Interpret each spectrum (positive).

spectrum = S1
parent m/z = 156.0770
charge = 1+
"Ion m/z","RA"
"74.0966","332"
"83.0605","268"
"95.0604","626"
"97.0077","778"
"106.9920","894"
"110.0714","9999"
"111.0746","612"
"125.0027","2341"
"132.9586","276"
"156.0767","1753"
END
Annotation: Likely histidine, NC(Cc1c[nH]cn1)C(=O)O (C6H9N3O2, [M+H]+). Likely class: Carboxylic acids and derivatives. Retention 0.5 min.
Annotated peaks: 156.0767 C6H10N3O2+ (precursor); 110.0714 C5H8N3+ histidine immonium; 95.0604 C5H7N2+ (CH3NO2 lost)
Structure candidates for C6H9N3O2 [M+H]+, most likely first: histidine, NC(Cc1c[nH]cn1)C(=O)O: 0.75; none of these: 0.25

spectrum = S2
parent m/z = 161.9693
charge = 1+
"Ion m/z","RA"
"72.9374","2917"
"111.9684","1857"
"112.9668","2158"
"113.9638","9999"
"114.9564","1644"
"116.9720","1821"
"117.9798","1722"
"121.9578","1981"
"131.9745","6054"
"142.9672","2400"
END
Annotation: Reads as inorganic or metal-containing ion. Retention 7.8 min.

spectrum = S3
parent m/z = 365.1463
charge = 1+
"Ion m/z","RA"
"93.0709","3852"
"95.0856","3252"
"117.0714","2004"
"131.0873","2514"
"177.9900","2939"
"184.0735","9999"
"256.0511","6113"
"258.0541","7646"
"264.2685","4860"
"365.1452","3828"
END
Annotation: Small ions: 95.0856 C7H11+, 93.0709 C7H9+. Formula: undetermined. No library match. Retention 4.8 min.

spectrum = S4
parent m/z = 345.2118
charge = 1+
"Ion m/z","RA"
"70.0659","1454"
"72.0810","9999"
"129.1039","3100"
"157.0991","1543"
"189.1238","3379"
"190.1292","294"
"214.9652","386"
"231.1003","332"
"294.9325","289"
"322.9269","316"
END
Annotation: Small ions: 72.0810 C4H10N+, 70.0659 C4H8N+. Formula: undetermined. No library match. Retention 0.9 min.

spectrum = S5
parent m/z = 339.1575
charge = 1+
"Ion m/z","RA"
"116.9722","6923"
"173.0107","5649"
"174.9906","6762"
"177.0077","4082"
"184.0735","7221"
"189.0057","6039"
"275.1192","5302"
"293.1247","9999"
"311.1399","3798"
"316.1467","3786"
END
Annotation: Formula: undetermined. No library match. Retention 4.2 min.

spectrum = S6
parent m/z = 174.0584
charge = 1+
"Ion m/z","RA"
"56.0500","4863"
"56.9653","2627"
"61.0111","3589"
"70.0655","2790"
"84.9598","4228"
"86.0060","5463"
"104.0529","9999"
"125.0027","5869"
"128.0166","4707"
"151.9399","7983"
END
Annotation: [M+H-H2O]+ of C7H13NO3S; best candidate, uncertain: N-acetyl-dl-methionine, CSCCC(NC(C)=O)C(=O)O. Retention 1.2 min.
Annotated peaks: 128.0166 C5H6NOS+ (C2H6O lost); 104.0529 C4H10NS+ (C3H2O2 lost); 86.0060 C3H4NS+ (C4H8O2 lost); 70.0655 C4H8N+ (C3H4O2S lost); 61.0111 C2H5S+ (C5H7NO2 lost); 56.0500 C3H6N+ (C4H6O2S lost)
Structure candidates, most likely first: N-acetyl-dl-methionine, CSCCC(NC(C)=O)C(=O)O as [M+H-H2O]+: 0.53; 2-methyl-4-(2-methylsulfanylethyl)-4H-1,3-oxazol-5-one, CSCCC1N=C(C)OC1=O as [M+H]+: 0.06; none of these: 0.41

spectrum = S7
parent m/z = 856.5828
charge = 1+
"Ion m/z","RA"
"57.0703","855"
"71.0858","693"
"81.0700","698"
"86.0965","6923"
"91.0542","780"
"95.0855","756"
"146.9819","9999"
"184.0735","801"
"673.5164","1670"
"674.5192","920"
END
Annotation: Likely the lipid PC 40:6 (C48H84NO8P, [M+Na]+). Retention 5.6 min.
Annotated peaks: 146.9819 C2H5NaO4P+; 95.0855 C7H11+; 91.0542 C7H7+; 86.0965 C5H12N+; 81.0700 C6H9+; 71.0858 C5H11+; 57.0703 C4H9+

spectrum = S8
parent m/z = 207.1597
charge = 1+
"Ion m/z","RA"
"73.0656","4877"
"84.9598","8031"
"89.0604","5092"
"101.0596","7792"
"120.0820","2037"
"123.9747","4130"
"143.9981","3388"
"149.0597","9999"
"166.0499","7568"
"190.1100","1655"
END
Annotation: Small ions: 120.0820 C8H10N+, 89.0604 C4H9O2+, 73.0656 C4H9O+. Often a marker: 120.0820 (phenylalanine immonium), 89.0604 (polyethylene glycol unit); isomers are possible. Formula: undetermined. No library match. Retention 2.2 min.

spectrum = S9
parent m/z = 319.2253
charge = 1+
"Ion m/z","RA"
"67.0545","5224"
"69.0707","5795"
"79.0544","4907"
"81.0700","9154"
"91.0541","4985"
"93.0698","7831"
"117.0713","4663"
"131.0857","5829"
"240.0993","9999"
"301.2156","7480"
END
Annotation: Precursor loses H2O to 301.2156. Small ions: 131.0857 C10H11+, 93.0698 C7H9+, 91.0541 C7H7+, 81.0700 C6H9+, 79.0544 C6H7+, 69.0707 C5H9+, 67.0545 C5H7+. Often a marker: 91.0541 (benzyl or tropylium); isomers are possible. Formula: undetermined. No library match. Retention 3.5 min.

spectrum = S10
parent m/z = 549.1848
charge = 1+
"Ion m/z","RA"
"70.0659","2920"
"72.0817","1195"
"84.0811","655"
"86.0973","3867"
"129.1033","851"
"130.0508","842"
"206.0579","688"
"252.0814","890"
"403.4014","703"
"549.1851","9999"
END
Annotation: Small ions: 129.1033 C6H13N2O+, 86.0973 C5H12N+, 84.0811 C5H10N+, 72.0817 C4H10N+, 70.0659 C4H8N+. Often a marker: 86.0973 (leucine or isoleucine immonium), 84.0811 (lysine or pipecolate immonium), 70.0659 (proline immonium); isomers are possible. Candidate ion formulas, none certain: C27H30N2NaO9+, score 0.20. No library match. Retention 2.1 min.

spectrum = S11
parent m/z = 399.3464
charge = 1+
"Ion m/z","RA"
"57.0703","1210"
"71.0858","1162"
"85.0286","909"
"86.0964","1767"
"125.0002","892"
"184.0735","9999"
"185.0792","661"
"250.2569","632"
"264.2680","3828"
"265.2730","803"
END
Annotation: Small ions: 86.0964 C5H12N+, 85.0286 C4H5O2+, 71.0858 C5H11+, 57.0703 C4H9+. Formula: undetermined. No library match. Retention 5.4 min.

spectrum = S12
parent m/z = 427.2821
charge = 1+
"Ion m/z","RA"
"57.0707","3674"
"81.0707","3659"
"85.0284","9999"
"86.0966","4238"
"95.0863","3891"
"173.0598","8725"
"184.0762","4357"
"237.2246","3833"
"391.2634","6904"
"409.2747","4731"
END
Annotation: Precursor loses 2 H2O to 391.2634. Small ions: 95.0863 C7H11+, 86.0966 C5H12N+, 85.0284 C4H5O2+, 81.0707 C6H9+, 57.0707 C4H9+. Formula: undetermined. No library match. Retention 5.0 min.

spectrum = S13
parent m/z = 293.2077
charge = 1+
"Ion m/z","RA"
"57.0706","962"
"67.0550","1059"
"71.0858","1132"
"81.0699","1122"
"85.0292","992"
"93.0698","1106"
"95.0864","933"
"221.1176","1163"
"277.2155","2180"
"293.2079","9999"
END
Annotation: Small ions: 95.0864 C7H11+, 93.0698 C7H9+, 85.0292 C4H5O2+, 81.0699 C6H9+, 71.0858 C5H11+, 67.0550 C5H7+, 57.0706 C4H9+. Formula: undetermined. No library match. Retention 3.2 min.

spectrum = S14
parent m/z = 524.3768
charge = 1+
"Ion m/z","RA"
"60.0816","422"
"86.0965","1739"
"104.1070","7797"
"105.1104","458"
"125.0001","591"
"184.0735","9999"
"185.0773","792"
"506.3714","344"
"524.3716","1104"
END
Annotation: Small ions: 104.1070 C5H14NO+, 86.0965 C5H12N+. Often a marker: 104.1070 (choline); isomers are possible. Formula: undetermined. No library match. Retention 5.5 min.

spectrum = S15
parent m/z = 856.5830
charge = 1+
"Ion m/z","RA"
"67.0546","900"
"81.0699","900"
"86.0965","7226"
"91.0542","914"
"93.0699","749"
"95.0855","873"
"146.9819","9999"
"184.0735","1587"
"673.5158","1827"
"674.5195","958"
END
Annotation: Likely the lipid PC 40:6 (C48H84NO8P, [M+Na]+). Retention 5.1 min.
Annotated peaks: 146.9819 C2H5NaO4P+; 95.0855 C7H11+; 93.0699 C7H9+; 91.0542 C7H7+; 86.0965 C5H12N+; 81.0699 C6H9+; 67.0546 C5H7+

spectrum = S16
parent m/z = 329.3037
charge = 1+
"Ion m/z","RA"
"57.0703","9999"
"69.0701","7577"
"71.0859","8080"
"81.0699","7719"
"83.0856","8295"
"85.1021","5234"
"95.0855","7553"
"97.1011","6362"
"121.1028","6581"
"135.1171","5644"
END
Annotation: Small ions: 97.1011 C7H13+, 95.0855 C7H11+, 85.1021 C6H13+, 83.0856 C6H11+, 81.0699 C6H9+, 71.0859 C5H11+, 69.0701 C5H9+, 57.0703 C4H9+. Formula: undetermined. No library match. Retention 4.6 min.

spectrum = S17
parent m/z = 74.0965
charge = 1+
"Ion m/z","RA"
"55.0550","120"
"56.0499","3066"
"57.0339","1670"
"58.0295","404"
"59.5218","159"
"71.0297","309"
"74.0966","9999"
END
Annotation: Ion formula probably C4H12N+. May be an in-source fragment. Retention 4.8 min.

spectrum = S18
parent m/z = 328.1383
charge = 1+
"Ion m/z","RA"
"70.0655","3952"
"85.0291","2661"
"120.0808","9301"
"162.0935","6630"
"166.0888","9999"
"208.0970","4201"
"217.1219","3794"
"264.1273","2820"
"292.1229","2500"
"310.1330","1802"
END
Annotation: Ion C15H22NO7+, likely [M+H]+ of C15H21NO7; structure open. Retention 0.9 min.
Annotated peaks: 217.1219 C14H17O2+ (CH5NO5 lost); 208.0970 C11H14NO3+ (C4H8O4 lost); 120.0808 C8H10N+; 85.0291 C4H5O2+; 70.0655 C4H8N+
Structure candidates for C15H21NO7 [M+H]+, most likely first: O=C(O)C(Cc1ccccc1)NC1OC(CO)C(O)C(O)C1O (in silico): 0.18; O=CC(NC(Cc1ccccc1)C(=O)O)C(O)C(O)C(O)CO: 0.07; none of these: 0.75

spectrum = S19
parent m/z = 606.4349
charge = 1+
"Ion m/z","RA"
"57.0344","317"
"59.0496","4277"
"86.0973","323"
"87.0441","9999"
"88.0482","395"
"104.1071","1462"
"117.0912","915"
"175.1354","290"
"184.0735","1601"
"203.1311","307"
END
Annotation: Small ions: 104.1071 C5H14NO+, 87.0441 C4H7O2+, 59.0496 C3H7O+. Candidate ion formulas, none certain: C35H60NO7+, score 0.39. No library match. Retention 5.9 min.

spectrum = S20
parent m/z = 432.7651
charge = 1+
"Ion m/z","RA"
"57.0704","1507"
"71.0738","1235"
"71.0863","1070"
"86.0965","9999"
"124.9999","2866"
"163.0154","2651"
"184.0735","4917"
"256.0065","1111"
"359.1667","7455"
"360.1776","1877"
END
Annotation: Small ions: 86.0965 C5H12N+, 71.0863 C5H11+, 57.0704 C4H9+. Formula: undetermined. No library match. Retention 6.1 min.

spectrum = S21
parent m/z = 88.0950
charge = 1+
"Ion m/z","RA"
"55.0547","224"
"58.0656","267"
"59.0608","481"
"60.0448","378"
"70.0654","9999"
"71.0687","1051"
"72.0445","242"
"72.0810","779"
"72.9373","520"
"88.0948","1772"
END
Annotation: Formula: undetermined. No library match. Retention 6.9 min.

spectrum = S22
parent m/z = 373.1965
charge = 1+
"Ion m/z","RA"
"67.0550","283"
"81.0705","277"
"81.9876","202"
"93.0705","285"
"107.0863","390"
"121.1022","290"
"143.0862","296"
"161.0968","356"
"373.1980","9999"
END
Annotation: Ion C20H30NaO5+, likely [M+Na]+ of C20H30O5; structure open. A better scan would help confirm this. Retention 2.9 min.
Annotated peaks: 373.1980 C20H30NaO5+ (precursor); 161.0968 C11H13O+; 143.0862 C11H11+; 121.1022 C9H13+; 107.0863 C8H11+; 93.0705 C7H9+; 81.0705 C6H9+; 67.0550 C5H7+
Structure candidates for C20H30O5 [M+Na]+, most likely first: Andrographolide, C=C1CCC2C(C)(CO)C(O)CCC2(C)C1CC=C1C(=O)OCC1O: 0.06; C=C1CCC2C(C)(CO)C(O)CCC2(C)C1CC(O)C1=CCOC1=O: 0.03; 14-deoxy-11-hydroxyandrographolide, C=C1CCC2C(C)(CO)C(O)CCC2(C)C1C(O)CC1=CCOC1=O: 0.03; none of these: 0.88

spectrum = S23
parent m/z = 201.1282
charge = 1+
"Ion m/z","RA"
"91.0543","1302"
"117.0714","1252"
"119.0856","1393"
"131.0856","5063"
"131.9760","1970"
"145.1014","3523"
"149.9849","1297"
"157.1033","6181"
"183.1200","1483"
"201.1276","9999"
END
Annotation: Ion formula C14H17O+; adduct and structure open. Retention 4.0 min.

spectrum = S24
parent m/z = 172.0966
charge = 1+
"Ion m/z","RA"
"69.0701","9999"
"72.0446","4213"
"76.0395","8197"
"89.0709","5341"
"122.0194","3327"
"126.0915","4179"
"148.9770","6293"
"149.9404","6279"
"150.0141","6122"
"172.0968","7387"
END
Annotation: Ion formula probably C8H14NO3+. Retention 1.7 min.

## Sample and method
Source: Mus musculus
Mass spectrometer: Q-Exactive
Preparation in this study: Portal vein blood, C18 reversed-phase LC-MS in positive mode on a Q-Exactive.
Study design: Blood from the portal vein of male LDLR knockout mice on a high-fat diet was profiled by untargeted LC-MS. Mice were exposed to either air or intermittent hypoxia (IHH) for 4, 6 or 8 weeks.
Method: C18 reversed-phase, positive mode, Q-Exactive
Latitude and longitude as deposited: 32.84 N, 117.26 W
Time: 4 weeks
Treatment: air (control)
Material: portal vein blood
Genotype: LDLR knockout
Medium: high-fat diet
Dataset: Mouse Blood Metabolites
